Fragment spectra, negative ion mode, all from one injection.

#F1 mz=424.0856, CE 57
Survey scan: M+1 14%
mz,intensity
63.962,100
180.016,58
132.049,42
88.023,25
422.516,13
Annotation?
Tentative formulas, best first: C23H19FNO2S2- 0.27; C14H22N3O8S2- 0.10. Elutes at 298 s.

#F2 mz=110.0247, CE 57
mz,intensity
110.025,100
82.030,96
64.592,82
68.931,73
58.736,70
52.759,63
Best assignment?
Ion formula C5H4NO2-; adduct and structure open. A better scan would help confirm this. Some main peaks are unassigned, so the spectrum may be mixed. Elutes at 295 s.

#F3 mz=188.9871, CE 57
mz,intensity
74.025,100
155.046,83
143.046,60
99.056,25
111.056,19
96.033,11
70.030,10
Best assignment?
No annotation. The spectrum may be mixed. Elutes at 325 s.

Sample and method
Organism or sample type: Homo sapiens
MS platform: Thermo Q Exactive HF hybrid Orbitrap
Study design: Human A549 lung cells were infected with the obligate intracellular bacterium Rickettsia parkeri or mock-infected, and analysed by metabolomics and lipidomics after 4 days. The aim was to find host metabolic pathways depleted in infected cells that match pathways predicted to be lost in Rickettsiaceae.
Material: A549 cells
Strain: A549
Treatment: mock infection (DMEM only)
Time: 4 days
Sample metadata: genotype: Human
Title: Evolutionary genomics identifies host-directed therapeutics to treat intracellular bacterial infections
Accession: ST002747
